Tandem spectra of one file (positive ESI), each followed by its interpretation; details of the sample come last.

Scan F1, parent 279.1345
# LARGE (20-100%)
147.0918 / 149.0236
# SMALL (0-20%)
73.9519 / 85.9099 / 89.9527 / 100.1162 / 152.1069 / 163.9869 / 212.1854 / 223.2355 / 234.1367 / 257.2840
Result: [M+H]+ of C14H18N2O4, probably alpha-ribazole, Cc1cc2ncn(C3OC(CO)C(O)C3O)c2cc1C. Estimated probability 0.74. Retention time: 84 s.
Possible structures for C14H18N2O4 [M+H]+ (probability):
  74% alpha-ribazole, Cc1cc2ncn(C3OC(CO)C(O)C3O)c2cc1C
  26% other
Peak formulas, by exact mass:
  m/z 152.1069 C9H14NO+
  m/z 149.0236 C8H5O3+
  m/z 147.0918 C9H11N2+ from *n1cnc2cc(C)c(C)cc21

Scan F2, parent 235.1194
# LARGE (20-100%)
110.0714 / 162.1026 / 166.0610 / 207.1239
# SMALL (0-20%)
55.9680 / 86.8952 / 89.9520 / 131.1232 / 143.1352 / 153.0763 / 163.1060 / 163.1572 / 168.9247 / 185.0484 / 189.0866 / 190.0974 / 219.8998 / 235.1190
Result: [M+H]+ of C11H14N4O2; best candidate, uncertain: Cyclo(his-pro), O=C1C(Cc2cnc[nH]2)N=C(O)C2CCCN12. Class: Carboxylic acids and derivatives. Estimated probability 0.56. Retention time: 100 s.
Possible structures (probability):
  56% Cyclo(his-pro), O=C1C(Cc2cnc[nH]2)N=C(O)C2CCCN12 as [M+H]+
  5% Pro-His, O=C(O)C(Cc1cnc[nH]1)NC(=O)C1CCCN1 as [M+H-H2O]+
  39% other
Peak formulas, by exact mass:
  m/z 235.1190 C11H15N4O2+ precursor
  m/z 207.1239 C10H15N4O+
  m/z 190.0974 C10H12N3O+
  m/z 166.0610 C7H8N3O2+
  m/z 162.1026 C9H12N3+
  m/z 110.0714 C5H8N3+

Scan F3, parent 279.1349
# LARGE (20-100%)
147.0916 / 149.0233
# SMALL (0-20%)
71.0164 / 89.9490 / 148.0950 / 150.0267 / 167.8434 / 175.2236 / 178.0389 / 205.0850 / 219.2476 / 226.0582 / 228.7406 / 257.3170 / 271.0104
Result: Formula candidates: C14H19N2O4+ (44% of fragment height). If right, neutral C14H18N2O4, [M+H]+. Assuming C14H19N2O4+: fragment formulas: 149.0233 C8H5O3+, 147.0916 C9H11N2+. Mass differences fit C5H8O4 to 147.0916. Retention time: 301 s.

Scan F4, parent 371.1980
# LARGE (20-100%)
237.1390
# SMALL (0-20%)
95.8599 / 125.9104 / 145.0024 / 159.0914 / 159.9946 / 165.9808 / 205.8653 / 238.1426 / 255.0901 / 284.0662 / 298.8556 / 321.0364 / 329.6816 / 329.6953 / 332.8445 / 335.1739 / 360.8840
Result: Formula candidates: C21H27N2O4+ (33% of fragment height). Retention time: 482 s.

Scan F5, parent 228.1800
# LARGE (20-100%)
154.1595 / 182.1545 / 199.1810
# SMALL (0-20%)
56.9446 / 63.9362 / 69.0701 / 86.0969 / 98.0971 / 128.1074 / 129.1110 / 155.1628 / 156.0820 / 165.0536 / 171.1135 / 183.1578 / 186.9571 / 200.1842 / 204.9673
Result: Likely formula C12H22N2O2 ([M+H]+, ion C12H23N2O2+). Class: Carboxylic acids and derivatives. What was isolated is the M+1 isotope of that ion. Estimated probability 0.92. Retention time: 609 s.

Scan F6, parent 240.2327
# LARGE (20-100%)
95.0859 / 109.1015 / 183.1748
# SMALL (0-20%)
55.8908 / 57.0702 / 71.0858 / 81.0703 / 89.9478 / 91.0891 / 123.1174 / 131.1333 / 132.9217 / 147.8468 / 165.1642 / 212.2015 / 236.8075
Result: Best ion formula, uncertain: C15H30NO+. Estimated probability 0.60. Retention time: 991 s.
Peak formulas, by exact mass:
  m/z 212.2015 C13H26NO+
  m/z 183.1748 C12H23O+
  m/z 165.1642 C12H21+
  m/z 123.1174 C9H15+
  m/z 109.1015 C8H13+
  m/z 95.0859 C7H11+
  m/z 81.0703 C6H9+
  m/z 71.0858 C5H11+
  m/z 57.0702 C4H9+

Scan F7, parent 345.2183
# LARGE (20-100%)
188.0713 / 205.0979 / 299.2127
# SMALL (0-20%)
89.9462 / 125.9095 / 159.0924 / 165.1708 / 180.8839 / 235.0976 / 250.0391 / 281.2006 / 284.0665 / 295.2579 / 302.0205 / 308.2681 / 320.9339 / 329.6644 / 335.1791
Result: Likely formula C20H28N2O3 ([M+H]+, ion C20H29N2O3+). Class: Carboxylic acids and derivatives. Estimated probability 0.88. Retention time: 1164 s.
Peak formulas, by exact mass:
  m/z 299.2127 C19H27N2O+
  m/z 205.0979 C11H13N2O2+
  m/z 188.0713 C11H10NO2+
  m/z 159.0924 C10H11N2+

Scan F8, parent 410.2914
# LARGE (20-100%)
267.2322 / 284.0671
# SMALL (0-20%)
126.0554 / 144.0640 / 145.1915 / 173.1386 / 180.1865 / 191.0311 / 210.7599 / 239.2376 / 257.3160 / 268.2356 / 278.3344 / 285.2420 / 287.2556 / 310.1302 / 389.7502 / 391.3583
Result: Best ion formula, uncertain: C23H40NO5+. Estimated probability 0.68. Retention time: 1227 s.
Peak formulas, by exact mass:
  m/z 285.2420 C17H33O3+
  m/z 267.2322 C17H31O2+
  m/z 239.2376 C16H31O+
  m/z 126.0554 C6H8NO2+

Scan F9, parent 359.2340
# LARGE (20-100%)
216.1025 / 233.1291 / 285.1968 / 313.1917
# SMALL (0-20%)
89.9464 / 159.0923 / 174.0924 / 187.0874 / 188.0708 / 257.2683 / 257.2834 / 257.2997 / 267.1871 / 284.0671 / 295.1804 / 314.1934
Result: [M+H]+ of C21H30N2O3; best candidate, uncertain: ethyl (2S)-3-(1H-indol-3-yl)-2-(octanoylamino)propanoate, CCCCCCCC(=O)NC(Cc1c[nH]c2ccccc12)C(=O)OCC. Class: Carboxylic acids and derivatives. Estimated probability 0.59. Retention time: 1283 s.
Possible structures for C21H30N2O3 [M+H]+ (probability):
  59% ethyl (2S)-3-(1H-indol-3-yl)-2-(octanoylamino)propanoate, CCCCCCCC(=O)NC(Cc1c[nH]c2ccccc12)C(=O)OCC
  41% other
Peak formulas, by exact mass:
  m/z 313.1917 C19H25N2O2+
  m/z 285.1968 C18H25N2O+
  m/z 233.1291 C13H17N2O2+
  m/z 216.1025 C13H14NO2+
  m/z 187.0874 C11H11N2O+
  m/z 159.0923 C10H11N2+

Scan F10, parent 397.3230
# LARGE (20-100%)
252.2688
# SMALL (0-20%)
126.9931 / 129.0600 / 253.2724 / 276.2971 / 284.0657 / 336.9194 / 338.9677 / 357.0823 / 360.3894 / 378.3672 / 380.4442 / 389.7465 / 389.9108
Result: Formula candidates: C26H41N2O+ (31% of fragment height). Retention time: 1423 s.

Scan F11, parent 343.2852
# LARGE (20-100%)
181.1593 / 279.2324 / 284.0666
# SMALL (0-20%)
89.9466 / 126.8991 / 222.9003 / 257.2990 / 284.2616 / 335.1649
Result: Best ion formula, uncertain: C20H39O4+. Estimated probability 0.70. Retention time: 1440 s.
Possible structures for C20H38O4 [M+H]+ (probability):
  8% 18-ethoxy-18-oxooctadecanoic acid, CCOC(=O)CCCCCCCCCCCCCCCCC(=O)O
  3% Dimethyl octadecanedioate, COC(=O)CCCCCCCCCCCCCCCCC(=O)OC
  89% other
Peak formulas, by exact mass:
  m/z 279.2324 C18H31O2+
  m/z 181.1593 C12H21O+

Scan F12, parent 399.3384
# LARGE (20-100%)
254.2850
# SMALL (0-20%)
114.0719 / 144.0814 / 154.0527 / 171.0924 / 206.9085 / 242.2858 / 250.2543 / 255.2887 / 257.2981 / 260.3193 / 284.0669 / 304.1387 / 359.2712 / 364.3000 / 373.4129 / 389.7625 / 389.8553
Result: Best ion formula, uncertain: C26H43N2O+. Estimated probability 0.54. Retention time: 1528 s.
Possible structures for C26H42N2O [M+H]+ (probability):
  18% N-Palmitoyltryptamine, CCCCCCCCCCCCCCCC(=O)NCCc1c[nH]c2ccccc12
  82% other
Peak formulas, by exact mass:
  m/z 364.3000 C26H38N+
  m/z 254.2850 C17H36N+

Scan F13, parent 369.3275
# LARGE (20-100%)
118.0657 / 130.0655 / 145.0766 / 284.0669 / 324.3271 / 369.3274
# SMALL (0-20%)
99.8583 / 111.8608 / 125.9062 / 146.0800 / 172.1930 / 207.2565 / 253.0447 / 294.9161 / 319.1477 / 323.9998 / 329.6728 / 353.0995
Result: Best ion formula, uncertain: C25H41N2+. Estimated probability 0.75. Retention time: 1588 s.
Peak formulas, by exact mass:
  m/z 369.3274 C25H41N2+ precursor
  m/z 145.0766 C9H9N2+
  m/z 130.0655 C9H8N+
  m/z 118.0657 C8H8N+

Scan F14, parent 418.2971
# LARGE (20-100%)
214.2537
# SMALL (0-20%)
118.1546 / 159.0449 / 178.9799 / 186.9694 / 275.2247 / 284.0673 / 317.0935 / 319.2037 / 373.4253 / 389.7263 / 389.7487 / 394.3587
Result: Best ion formula, uncertain: C25H40NO4+. Estimated probability 0.89. Retention time: 1761 s.
Possible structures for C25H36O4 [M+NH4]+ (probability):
  11% Lenabasum, CCCCCCC(C)(C)c1cc(O)c2c(c1)OC(C)(C)C1CC=C(C(=O)O)CC21
  89% other
Peak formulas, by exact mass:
  m/z 214.2537 C14H32N+
  m/z 159.0449 C10H7O2+

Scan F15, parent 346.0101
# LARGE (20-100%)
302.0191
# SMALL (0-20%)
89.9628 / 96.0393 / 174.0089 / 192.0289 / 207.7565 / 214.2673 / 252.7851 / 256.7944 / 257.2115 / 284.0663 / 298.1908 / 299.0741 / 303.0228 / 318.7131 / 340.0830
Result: Formula candidates: C13H10NNaO7P+ (40% of fragment height); C8H14NO10P2+ (32% of fragment height). If right, neutral C13H10NO7P, [M+Na]+. Mass differences fit CO2 to 302.0191. Retention time: 2295 s.

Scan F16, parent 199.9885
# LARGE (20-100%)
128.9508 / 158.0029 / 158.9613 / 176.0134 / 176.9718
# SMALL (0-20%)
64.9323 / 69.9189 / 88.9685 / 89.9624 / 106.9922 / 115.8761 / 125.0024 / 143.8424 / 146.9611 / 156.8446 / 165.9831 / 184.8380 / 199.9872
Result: Likely inorganic or metal-containing ion. Estimated probability 0.65. Retention time: 2301 s.

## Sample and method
Species named by the depositors: Actinobacteria
Preparation in this study: Bacterial isolates cultured, extracted, and analysed by LC-MS on a Thermo Exactive mass spectrometer with Dionex UltiMate 3000 U-HPLC.
Study: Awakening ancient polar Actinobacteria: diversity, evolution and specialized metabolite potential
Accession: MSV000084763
